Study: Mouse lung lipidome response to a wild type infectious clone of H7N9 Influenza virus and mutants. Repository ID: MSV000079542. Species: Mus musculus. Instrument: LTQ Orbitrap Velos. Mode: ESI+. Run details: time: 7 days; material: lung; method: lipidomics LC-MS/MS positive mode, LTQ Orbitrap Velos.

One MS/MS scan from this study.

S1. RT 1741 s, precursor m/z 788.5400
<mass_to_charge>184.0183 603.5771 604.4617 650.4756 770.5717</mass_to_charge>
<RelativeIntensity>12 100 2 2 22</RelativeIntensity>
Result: Best ion formula, uncertain: C42H79NO10P+. A better scan would help confirm this.
